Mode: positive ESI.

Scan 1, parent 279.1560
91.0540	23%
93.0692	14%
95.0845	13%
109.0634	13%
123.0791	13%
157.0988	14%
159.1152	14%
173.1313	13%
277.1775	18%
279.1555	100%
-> Small ions: 173.1313 C13H17+, 159.1152 C12H15+, 95.0845 C7H11+, 93.0692 C7H9+. Observed at 4.2 min.

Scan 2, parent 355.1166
122.0356	9%
131.0488	8% = C9H7O+
137.0588	100% = C8H9O2+
175.0723	6%
252.0768	7%
265.0850	6% = C17H13O3+ (loss of C3H6O3)
267.0989	8% = C17H15O3+ (loss of C3H4O3)
291.1004	6% = C19H15O3+ (loss of CH2O2 + H2O)
295.0952	13% = C18H15O4+ (loss of C2H4O2)
323.0900	10% = C19H15O5+ (loss of CH4O)
-> Likely formula C20H18O6 ([M+H]+, ion C20H19O6+). Observed at 4.2 min.
Possible structures for C20H18O6 [M+H]+ (probability): 4'-O-Demethylsuchilactone, COc1cc(CC2COC(=O)C2=Cc2ccc3c(c2)OCO3)ccc1O 0.24; COc1cc(C=C(C=O)C(C=O)=Cc2ccc(O)c(OC)c2)ccc1O 0.04; not listed 0.72

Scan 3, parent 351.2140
215.1419	10% = C15H19O+
231.1380	10%
241.1572	11% = C17H21O+
251.1771	11% = C19H23+
269.1888	19% = C19H25O+ (loss of CH6O4)
287.1994	19% = C19H27O2+ (loss of CH2O2 + H2O)
315.1950	31%
333.2051	21% = C20H29O4+ (loss of H2O)
349.1969	21%
351.2127	100% = C20H31O5+ precursor
-> Ion formula probably C20H31O5+. Another ion of the same compound would help confirm this. Observed at 4.0 min.

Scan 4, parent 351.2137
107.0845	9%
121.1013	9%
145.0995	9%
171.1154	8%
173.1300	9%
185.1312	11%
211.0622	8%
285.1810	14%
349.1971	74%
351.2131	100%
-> Ion formula probably C20H31O5+. A better scan would help confirm this. Observed at 4.7 min.

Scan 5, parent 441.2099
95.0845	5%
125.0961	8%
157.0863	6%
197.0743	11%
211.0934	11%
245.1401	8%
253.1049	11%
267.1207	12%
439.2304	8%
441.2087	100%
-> Small ions: 95.0845 C7H11+. Observed at 4.4 min.

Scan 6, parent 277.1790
109.0642	40% = C7H9O+
111.0795	16% = C7H11O+
121.1003	100%
123.0795	81% = C8H11O+
139.1110	35% = C9H15O+
149.0956	14% = C10H13O+
173.1317	28% = C13H17+
213.1627	29% = C16H21+ (loss of CH2O2 + H2O)
231.1733	51% = C16H23O+ (loss of CH2O2)
277.1801	19% = C17H25O3+ precursor
-> [M+H]+ of C17H24O3; best candidate, uncertain: 13-Keto-8(14)-Podocarpen-18-oic acid, CC1(C(=O)O)CCCC2(C)C3CCC(=O)C=C3CCC12. Observed at 4.6 min.
Possible structures for C17H24O3 [M+H]+ (probability): 13-Keto-8(14)-Podocarpen-18-oic acid, CC1(C(=O)O)CCCC2(C)C3CCC(=O)C=C3CCC12 0.61; CC1(C(=O)O)CCC2C(CCC3=CC(=O)CCC32C)C1 0.04; CC(C)=C1CC(C)(C(=O)O)C23CCCC12CC(=O)CC3 0.03; not listed 0.32

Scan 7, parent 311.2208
105.0689	23% = C8H9+
107.0849	32% = C8H11+
109.1014	30% = C8H13+
119.0859	29%
131.0852	28% = C10H11+
133.0992	27%
139.1103	23% = C9H15O+
187.0734	100%
213.0898	26%
293.2095	31% = C18H29O3+ (loss of H2O)
-> Ion formula C18H31O4+; adduct and structure open. Observed at 4.7 min.

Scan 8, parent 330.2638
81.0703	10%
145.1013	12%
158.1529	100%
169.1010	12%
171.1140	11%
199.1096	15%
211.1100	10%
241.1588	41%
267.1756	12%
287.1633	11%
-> Small ions: 158.1529 C9H20NO+. Observed at 4.2 min.

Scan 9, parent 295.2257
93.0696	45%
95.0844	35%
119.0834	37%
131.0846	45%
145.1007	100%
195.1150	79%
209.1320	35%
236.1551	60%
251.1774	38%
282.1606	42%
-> Ion formula C18H31O3+; adduct and structure open. Another ion of the same compound would help confirm this. Observed at 4.8 min.

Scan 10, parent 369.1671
107.0851	64% = C8H11+
109.0993	17%
121.1001	17%
149.0952	49% = C10H13O+
167.1050	80% = C10H15O2+
337.1398	100% = C19H22NaO4+ (loss of CH4O)
339.1518	19%
367.1539	23%
367.2074	41%
369.1679	30% = C20H26NaO5+ precursor
-> Likely formula C20H26O5 ([M+Na]+, ion C20H26NaO5+). Another ion of the same compound would help confirm this. Observed at 4.8 min.

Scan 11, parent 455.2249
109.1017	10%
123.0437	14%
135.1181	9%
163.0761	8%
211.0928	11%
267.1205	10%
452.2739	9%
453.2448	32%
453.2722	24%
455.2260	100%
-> Unknown. Observed at 4.7 min.

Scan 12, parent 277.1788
109.0640	38% = C7H9O+
121.1008	100%
123.0795	75% = C8H11O+
131.0844	25% = C10H11+
139.1106	37% = C9H15O+
161.1339	23%
173.1320	33% = C13H17+
213.1632	39% = C16H21+ (loss of CH2O2 + H2O)
231.1726	59% = C16H23O+ (loss of CH2O2)
260.1987	23%
-> [M+H]+ of C17H24O3; best candidate, uncertain: 13-Keto-8(14)-Podocarpen-18-oic acid, CC1(C(=O)O)CCCC2(C)C3CCC(=O)C=C3CCC12. Observed at 3.9 min.
Possible structures for C17H24O3 [M+H]+ (probability): 13-Keto-8(14)-Podocarpen-18-oic acid, CC1(C(=O)O)CCCC2(C)C3CCC(=O)C=C3CCC12 0.57; not listed 0.43

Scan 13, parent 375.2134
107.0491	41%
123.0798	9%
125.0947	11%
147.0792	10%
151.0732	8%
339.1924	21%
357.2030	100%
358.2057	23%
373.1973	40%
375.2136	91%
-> Ion formula C20H32NaO5+; adduct and structure open. Observed at 4.3 min.

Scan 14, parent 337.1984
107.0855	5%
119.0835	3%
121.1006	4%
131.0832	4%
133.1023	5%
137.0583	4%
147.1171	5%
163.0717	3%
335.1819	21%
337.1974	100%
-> Tentative formulas, best first: C19H29O5+ (48% of fragment height). Top candidate: [M+H]+ of C19H28O5. Assuming C19H29O5+: fragment formulas: 137.0583 C8H9O2+, 107.0855 C8H11+. Observed at 4.0 min.

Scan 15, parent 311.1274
165.0693	15% = C13H9+
191.0836	16% = C15H11+
194.0710	11% = C14H10O+•
199.0750	13% = C13H11O2+
209.0946	19% = C15H13O+
211.0747	41% = C14H11O2+
219.0798	46% = C16H11O+ (loss of C3H8O3)
237.0901	100% = C16H13O2+ (loss of C3H6O2)
238.0937	13%
309.1665	15%
-> Likely formula C19H18O4 ([M+H]+, ion C19H19O4+). Observed at 3.3 min.
Possible structures for C19H18O4 [M+H]+ (probability): O=C1CCc2ccc(O)c(c2)-c2cc(ccc2O)CCC2OC12 0.13; O=C1Cc2ccc(O)c(c2)-c2cc(ccc2O)CCCC2OC12 0.11; O=C1C=CCCc2ccc(O)c(c2)-c2cc(ccc2O)CC1O 0.05; c1cc2c(cc1OCC1CO1)Cc1cc(OCC3CO3)ccc1-2 0.04; not listed 0.67

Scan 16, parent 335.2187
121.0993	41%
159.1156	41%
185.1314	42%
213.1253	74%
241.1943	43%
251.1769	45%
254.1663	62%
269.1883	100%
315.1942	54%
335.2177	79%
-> Small ions: 159.1156 C12H15+. Observed at 4.7 min.

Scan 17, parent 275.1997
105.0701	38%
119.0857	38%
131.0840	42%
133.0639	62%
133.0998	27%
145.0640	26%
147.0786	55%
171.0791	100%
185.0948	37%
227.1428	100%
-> Small ions: 131.0840 C10H11+. Observed at 4.2 min.

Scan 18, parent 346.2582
109.0998	74% = C8H13+
125.0971	27%
142.1210	27% = C8H16NO+
145.1008	29%
155.1055	100% = C9H15O2+
160.1323	46% = C8H18NO2+
173.1167	45% = C9H17O3+
196.1314	45%
232.1510	31%
346.2574	41% = C18H36NO5+ precursor
-> Likely formula C18H35NO5 ([M+H]+, ion C18H36NO5+). Observed at 3.9 min.

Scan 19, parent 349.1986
105.0697	9% = C8H9+
109.1006	9% = C8H13+
133.0996	11%
145.0995	10%
159.1166	11% = C12H15+
171.1152	16% = C13H15+
257.1899	13%
331.1915	11%
347.1824	13%
349.1973	100% = C20H29O5+ precursor
-> Ion formula probably C20H29O5+. Observed at 4.3 min.

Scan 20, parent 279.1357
183.0784	19% = C13H11O+ (loss of C6H8O)
211.0740	43% = C14H11O2+ (loss of C5H8)
219.0798	34% = C16H11O+ (loss of C3H8O)
223.0745	67% = C15H11O2+ (loss of C4H8)
233.0947	44% = C17H13O+ (loss of C2H6O)
237.0900	100% = C16H13O2+ (loss of C3H6)
238.0959	21%
251.1054	28% = C17H15O2+ (loss of C2H4)
261.1263	46% = C19H17O+ (loss of H2O)
279.1368	54% = C19H19O2+ precursor
-> Likely formula C19H18O2 ([M+H]+, ion C19H19O2+). Observed at 3.5 min.

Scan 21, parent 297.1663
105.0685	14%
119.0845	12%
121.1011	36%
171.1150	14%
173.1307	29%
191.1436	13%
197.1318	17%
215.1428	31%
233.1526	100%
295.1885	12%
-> Small ions: 173.1307 C13H17+, 119.0845 C9H11+. Observed at 3.8 min.

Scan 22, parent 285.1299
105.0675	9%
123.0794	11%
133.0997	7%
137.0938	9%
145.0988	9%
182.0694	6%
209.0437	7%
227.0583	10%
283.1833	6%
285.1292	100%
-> Ion formula C12H22NaO6+; adduct and structure open. Another ion of the same compound would help confirm this. Observed at 3.2 min.

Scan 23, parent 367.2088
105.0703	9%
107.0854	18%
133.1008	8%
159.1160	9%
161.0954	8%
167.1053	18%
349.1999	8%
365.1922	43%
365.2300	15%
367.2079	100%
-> Ion formula probably C20H31O6+. A better scan would help confirm this. Observed at 4.2 min.

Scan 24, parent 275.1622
91.0548	13%
93.0696	13% = C7H9+
119.0486	19% = C8H7O+
119.0848	19% = C9H11+
129.0695	11% = C10H9+
131.0851	13% = C10H11+
145.1018	12%
147.0427	36% = C9H7O2+
153.0172	100%
157.1012	11%
-> Ion formula probably C17H23O3+. Another ion of the same compound would help confirm this. Observed at 4.1 min.

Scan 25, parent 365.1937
135.0807	15%
145.0998	13%
187.1124	13%
199.1115	14% = C14H15O+
257.1532	24%
279.1541	14%
347.1840	13% = C20H27O5+ (loss of H2O)
363.1760	28%
363.2141	22%
365.1930	100% = C20H29O6+ precursor
-> Ion formula probably C20H29O6+. Observed at 4.1 min.

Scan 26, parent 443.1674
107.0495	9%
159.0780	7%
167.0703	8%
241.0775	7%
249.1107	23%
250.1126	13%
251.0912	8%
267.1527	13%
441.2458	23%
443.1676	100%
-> Not annotated. Observed at 3.2 min.

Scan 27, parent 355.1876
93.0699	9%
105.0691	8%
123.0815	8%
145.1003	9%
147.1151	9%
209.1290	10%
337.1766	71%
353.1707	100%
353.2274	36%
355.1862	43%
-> Ion formula probably C20H28NaO4+. Observed at 4.6 min.

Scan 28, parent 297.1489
183.0788	21% = C13H11O+
195.0786	19% = C14H11O+
211.0744	77% = C14H11O2+ (loss of C5H10O)
219.0795	44% = C16H11O+ (loss of C3H10O2)
223.0743	31% = C15H11O2+ (loss of C4H10O)
233.0948	27% = C17H13O+ (loss of C2H8O2)
237.0898	100% = C16H13O2+ (loss of C3H8O)
238.0957	18%
261.1265	22% = C19H17O+ (loss of 2 H2O)
279.1379	23%
-> Likely formula C19H20O3 ([M+H]+, ion C19H21O3+). Observed at 3.5 min.

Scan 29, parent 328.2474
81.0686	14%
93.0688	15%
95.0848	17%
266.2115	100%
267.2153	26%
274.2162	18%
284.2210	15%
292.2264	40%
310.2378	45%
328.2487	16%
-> Ion formula C18H34NO4+; adduct and structure open. Observed at 3.8 min.

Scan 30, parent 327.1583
95.0857	34% = C7H11+
107.0846	35% = C8H11+
125.0956	46% = C8H13O+
131.0842	32% = C10H11+
133.1001	33%
187.1123	39%
223.1097	61% = C16H15O+
281.1504	100%
293.2095	41%
299.1630	42% = C19H23O3+ (loss of CO)
-> Ion formula C20H23O4+; adduct and structure open. Observed at 4.8 min.

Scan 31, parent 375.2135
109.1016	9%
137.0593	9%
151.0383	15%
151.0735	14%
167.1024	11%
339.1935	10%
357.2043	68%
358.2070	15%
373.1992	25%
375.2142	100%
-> Small ions: 137.0593 C8H9O2+. Observed at 3.9 min.

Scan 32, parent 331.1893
133.1005	33%
147.1157	27% = C11H15+
193.1219	27% = C12H17O2+
199.1110	41% = C14H15O+
211.1312	27% = C12H19O3+
213.1257	28% = C15H17O+
225.1259	67% = C16H17O+
267.1738	100% = C19H23O+ (loss of CH2O2 + H2O)
293.2098	30%
331.1890	33% = C20H27O4+ precursor
-> Likely formula C20H26O4 ([M+H]+, ion C20H27O4+). Observed at 4.7 min.
Possible structures for C20H26O4 [M+H]+ (probability): CC(C)c1ccc2c(c1)C(=O)CC1C(C)(C(=O)O)CCC(O)C21C 0.08; Momilactone B, C=CC1(C)CCC2C(=CC3OC(=O)C4(C)C3C23CCC4(O)OC3)C1 0.06; C=C1C(=O)C23CCC1CC2C12CCCC(C)(COC1=O)C2CC3O 0.06; not listed 0.80

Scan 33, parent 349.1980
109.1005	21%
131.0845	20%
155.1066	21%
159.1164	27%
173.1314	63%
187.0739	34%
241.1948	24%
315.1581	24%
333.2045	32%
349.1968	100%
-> Small ions: 173.1314 C13H17+, 159.1164 C12H15+, 131.0845 C10H11+, 109.1005 C8H13+. Observed at 4.9 min.

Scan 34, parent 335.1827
121.0641	10% = C8H9O+
121.1011	9%
145.0998	13%
147.0802	11% = C10H11O+
159.1160	10% = C12H15+
171.1153	13% = C13H15+
229.1582	15% = C16H21O+
247.1680	21% = C16H23O2+ (loss of CH5NaO3)
333.2013	12%
335.1812	100% = C17H28NaO5+ precursor
-> [M+Na]+ of C17H28O5; best candidate, uncertain: Arteether, CCOC1OC2OC3(C)CCC4C(C)CCC(C1C)C24OO3. Observed at 4.1 min.
Possible structures for C17H28O5 [M+Na]+ (probability): Arteether, CCOC1OC2OC3(C)CCC4C(C)CCC(C1C)C24OO3 0.56; not listed 0.44

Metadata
Organism: Mus musculus
Instrument: maXis
Preparation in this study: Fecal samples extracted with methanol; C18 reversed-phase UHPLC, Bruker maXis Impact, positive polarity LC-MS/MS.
Extract: methanol
Method: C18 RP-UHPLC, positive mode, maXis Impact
Material: feces
Dataset: SEED Mouse Fecal
